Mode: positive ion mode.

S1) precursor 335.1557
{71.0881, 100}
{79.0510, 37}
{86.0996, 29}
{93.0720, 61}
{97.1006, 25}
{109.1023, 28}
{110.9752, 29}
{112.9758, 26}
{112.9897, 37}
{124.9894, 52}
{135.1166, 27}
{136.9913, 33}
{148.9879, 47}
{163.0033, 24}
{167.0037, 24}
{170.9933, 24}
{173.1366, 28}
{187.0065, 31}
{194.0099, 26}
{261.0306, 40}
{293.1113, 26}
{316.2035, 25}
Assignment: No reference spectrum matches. No confident formula. Precursor loses C3H6 to 293.1113. Small ions: 109.1023 C8H13+, 97.1006 C7H13+.

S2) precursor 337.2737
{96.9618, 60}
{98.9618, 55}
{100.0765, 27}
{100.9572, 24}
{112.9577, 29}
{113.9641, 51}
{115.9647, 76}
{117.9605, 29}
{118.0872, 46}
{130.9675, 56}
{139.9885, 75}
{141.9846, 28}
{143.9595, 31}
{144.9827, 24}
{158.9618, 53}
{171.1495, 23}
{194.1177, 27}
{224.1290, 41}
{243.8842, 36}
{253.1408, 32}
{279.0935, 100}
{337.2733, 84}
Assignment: Composition C21H37O3+; not identified further. A better scan would help confirm this. Much of the strong signal is not assigned to this ion.

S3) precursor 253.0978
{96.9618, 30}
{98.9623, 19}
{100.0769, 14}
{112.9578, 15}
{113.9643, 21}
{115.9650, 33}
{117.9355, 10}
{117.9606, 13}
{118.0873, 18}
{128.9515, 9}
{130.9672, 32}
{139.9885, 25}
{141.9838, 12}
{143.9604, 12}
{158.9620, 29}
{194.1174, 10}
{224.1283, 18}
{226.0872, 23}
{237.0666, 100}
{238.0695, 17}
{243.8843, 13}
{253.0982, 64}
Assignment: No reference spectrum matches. No confident formula. Precursor loses HCN to 226.0872. Small ions: 118.0873 C5H12NO2+, 100.0769 C5H10NO+.

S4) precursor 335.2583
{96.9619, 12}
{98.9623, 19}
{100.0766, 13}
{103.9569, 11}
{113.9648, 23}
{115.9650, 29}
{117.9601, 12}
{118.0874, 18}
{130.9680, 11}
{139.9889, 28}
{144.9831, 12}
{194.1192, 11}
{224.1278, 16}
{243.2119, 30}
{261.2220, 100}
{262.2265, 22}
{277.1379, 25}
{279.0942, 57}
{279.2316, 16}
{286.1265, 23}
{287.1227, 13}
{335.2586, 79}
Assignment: Ion C21H35O3+, likely [M+H]+ of C21H34O3; structure open. Much of the strong signal is not assigned to this ion.

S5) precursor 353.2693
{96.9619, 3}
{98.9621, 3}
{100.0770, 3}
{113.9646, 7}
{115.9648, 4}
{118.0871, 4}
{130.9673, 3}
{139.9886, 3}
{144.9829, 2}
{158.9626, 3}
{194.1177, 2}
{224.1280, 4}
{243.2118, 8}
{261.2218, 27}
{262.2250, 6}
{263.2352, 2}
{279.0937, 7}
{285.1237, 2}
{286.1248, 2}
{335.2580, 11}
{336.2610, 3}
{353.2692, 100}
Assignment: Tentatively the lipid MG 18:3 (C21H36O4, [M+H]+).

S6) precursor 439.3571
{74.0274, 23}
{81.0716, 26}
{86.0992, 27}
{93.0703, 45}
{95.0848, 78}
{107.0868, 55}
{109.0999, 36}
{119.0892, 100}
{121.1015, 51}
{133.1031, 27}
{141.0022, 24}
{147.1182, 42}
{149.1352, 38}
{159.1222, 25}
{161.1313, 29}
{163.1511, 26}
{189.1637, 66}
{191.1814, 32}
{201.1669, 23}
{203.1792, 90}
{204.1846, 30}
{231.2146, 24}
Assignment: Composition C30H47O2+; not identified further.

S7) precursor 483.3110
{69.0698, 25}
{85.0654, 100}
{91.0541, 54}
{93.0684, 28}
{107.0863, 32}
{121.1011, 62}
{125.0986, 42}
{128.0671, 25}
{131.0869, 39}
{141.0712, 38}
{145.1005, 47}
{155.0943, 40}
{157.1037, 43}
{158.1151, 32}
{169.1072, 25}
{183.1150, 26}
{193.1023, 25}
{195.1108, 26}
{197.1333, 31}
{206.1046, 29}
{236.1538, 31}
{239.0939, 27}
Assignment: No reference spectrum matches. No confident formula. Small ions: 141.0712 C11H9+, 131.0869 C10H11+, 107.0863 C8H11+, 69.0698 C5H9+.

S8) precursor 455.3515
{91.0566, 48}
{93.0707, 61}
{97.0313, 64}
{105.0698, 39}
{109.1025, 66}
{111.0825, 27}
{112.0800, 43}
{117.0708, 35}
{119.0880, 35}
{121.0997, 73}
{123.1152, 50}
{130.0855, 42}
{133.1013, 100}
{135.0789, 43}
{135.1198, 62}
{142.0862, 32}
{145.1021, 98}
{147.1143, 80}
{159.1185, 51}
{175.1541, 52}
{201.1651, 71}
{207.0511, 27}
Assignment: Composition C30H47O3+; not identified further. Much of the strong signal is not assigned to this ion.

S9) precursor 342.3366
{57.0714, 6}
{283.2646, 100} C18H35O2+
{284.2653, 16}
{342.3348, 13} precursor
Assignment: Likely hexadecanoylcholine, CCCCCCCCCCCCCCCC(=O)OCC[N+](C)(C)C or a close isomer (C21H44NO2, [M]+). (p = 0.70).
Chance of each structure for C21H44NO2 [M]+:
  hexadecanoylcholine, CCCCCCCCCCCCCCCC(=O)OCC[N+](C)(C)C (70%)
  other (30%)

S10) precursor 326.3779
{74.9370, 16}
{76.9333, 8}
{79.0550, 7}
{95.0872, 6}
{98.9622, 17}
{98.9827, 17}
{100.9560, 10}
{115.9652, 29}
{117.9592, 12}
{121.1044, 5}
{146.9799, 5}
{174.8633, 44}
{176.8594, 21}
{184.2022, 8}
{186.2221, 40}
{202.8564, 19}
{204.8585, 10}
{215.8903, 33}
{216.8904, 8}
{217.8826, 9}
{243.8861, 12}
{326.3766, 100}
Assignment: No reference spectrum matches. No confident formula. Small ions: 95.0872 C7H11+, 79.0550 C6H7+.

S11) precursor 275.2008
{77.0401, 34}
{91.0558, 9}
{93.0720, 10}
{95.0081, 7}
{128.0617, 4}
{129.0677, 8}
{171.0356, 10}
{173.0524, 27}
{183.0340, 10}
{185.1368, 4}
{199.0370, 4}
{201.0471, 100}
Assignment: Best ion formula, uncertain: C18H27O2+. Much of the strong signal is not assigned to this ion.

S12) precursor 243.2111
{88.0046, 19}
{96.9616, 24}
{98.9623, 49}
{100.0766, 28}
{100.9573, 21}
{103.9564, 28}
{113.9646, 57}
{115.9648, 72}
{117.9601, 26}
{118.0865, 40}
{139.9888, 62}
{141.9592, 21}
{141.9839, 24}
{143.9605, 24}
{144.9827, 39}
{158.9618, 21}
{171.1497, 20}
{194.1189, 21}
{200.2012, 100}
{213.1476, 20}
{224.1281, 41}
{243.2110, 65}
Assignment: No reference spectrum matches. No confident formula.

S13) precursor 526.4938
{127.1125, 17} C8H15O+
{184.1702, 100} C11H22NO+
{185.1715, 11}
{326.3045, 5}
{508.4856, 5} C31H62N3O2+
{526.4910, 42} precursor
Assignment: Best ion formula, uncertain: C31H64N3O3+. (p = 0.70).
Chance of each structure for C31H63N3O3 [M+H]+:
  CCCCCCCC(=O)NCCCNCCCCNC(=O)CCCCCCCCCCCCCCCO (in silico) (6%)
  CCCCCCCCCCCCCC(O)CC(=O)NCCCCNCCCNC(=O)CCCCCCC (in silico) (4%)
  other (90%)

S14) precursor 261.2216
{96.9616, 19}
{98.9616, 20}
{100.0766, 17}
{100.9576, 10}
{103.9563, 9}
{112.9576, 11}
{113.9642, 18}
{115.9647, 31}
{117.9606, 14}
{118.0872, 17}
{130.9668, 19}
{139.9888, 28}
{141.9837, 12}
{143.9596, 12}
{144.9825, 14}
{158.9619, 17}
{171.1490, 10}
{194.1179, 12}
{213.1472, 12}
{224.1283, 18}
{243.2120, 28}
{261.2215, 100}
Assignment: Composition C18H29O+; not identified further. May be an in-source fragment. Much of the strong signal is not assigned to this ion.

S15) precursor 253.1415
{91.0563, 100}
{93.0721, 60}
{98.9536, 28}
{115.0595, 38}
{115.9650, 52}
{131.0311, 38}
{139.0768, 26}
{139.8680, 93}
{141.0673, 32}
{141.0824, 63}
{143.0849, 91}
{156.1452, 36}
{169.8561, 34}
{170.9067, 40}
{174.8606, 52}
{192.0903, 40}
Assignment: Best ion formula, uncertain: C12H22NaO4+. Much of the strong signal is not assigned to this ion.

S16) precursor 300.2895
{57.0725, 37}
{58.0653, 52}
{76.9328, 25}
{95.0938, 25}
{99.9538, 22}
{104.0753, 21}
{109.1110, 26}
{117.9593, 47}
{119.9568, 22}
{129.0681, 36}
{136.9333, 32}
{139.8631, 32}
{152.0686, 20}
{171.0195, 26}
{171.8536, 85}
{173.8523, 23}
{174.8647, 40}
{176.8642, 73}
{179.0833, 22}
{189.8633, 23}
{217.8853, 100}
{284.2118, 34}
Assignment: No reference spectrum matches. No confident formula. Small ions: 58.0653 C3H8N+.

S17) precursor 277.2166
{67.0548, 6} C5H7+
{77.0392, 26} C6H5+
{79.0552, 27} C6H7+
{81.0710, 10} C6H9+
{91.0549, 21} C7H7+
{93.0705, 31} C7H9+
{95.0056, 5}
{95.0868, 7} C7H11+
{105.0707, 8} C8H9+
{107.0867, 14} C8H11+
{109.1030, 4}
{119.0861, 4} C9H11+
{121.1022, 12} C9H13+
{128.0620, 5}
{129.0692, 4}
{135.1174, 11} C10H15+
{171.0367, 7}
{173.0522, 17}
{183.0373, 6}
{201.0473, 100}
{202.0510, 13}
{277.2155, 5} precursor
Assignment: Composition C18H29O2+; not identified further. (p = 1.00).

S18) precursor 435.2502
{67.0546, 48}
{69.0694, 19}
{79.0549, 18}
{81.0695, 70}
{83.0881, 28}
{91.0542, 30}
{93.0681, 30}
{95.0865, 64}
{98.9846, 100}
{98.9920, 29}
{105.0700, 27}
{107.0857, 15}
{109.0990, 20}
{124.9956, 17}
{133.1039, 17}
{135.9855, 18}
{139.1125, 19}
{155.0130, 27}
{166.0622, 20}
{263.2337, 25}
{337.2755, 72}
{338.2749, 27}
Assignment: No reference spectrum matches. No confident formula. Precursor loses H3PO4 to 337.2755. Small ions: 107.0857 C8H11+, 105.0700 C8H9+, 95.0865 C7H11+, 91.0542 C7H7+, 79.0549 C6H7+, 69.0694 C5H9+, 67.0546 C5H7+. Possible markers: 91.0542 (benzyl or tropylium).

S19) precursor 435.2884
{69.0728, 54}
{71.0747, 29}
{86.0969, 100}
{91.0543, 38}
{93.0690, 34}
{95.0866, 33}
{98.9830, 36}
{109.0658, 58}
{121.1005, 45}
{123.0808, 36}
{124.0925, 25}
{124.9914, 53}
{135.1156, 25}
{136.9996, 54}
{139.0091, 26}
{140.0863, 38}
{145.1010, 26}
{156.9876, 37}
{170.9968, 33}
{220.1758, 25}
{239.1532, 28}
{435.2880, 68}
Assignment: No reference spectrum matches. No confident formula. Small ions: 95.0866 C7H11+, 91.0543 C7H7+, 86.0969 C5H12N+. Possible markers: 91.0543 (benzyl or tropylium), 86.0969 (leucine or isoleucine immonium).

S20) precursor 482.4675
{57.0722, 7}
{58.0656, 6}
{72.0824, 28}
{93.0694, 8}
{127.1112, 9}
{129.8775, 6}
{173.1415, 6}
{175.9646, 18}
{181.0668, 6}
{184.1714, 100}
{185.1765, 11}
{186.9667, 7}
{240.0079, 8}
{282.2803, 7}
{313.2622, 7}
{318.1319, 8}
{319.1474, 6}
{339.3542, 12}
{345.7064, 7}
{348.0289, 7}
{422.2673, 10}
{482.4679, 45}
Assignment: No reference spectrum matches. Tentative formulas, best first: C29H60N3O2+ (43% of fragment height). Small ions: 72.0824 C4H10N+, 58.0656 C3H8N+.

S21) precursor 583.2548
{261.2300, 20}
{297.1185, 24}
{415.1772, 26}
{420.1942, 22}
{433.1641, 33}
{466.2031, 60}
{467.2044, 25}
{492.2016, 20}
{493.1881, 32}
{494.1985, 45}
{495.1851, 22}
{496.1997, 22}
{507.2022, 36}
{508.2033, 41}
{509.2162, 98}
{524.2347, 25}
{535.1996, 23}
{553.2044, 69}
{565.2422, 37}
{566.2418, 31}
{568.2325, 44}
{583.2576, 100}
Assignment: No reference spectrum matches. Tentative formulas, best first: C34H33F2N4O3+ (95% of fragment height).

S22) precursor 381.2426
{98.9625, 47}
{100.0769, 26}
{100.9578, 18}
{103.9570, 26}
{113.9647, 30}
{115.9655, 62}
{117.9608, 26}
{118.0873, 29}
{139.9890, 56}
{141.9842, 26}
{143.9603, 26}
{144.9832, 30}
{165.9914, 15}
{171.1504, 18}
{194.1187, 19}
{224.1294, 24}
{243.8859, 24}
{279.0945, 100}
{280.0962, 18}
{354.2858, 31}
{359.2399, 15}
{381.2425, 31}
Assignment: Best ion formula, uncertain: C25H33O3+. A better scan would help confirm this. Much of the strong signal is not assigned to this ion.
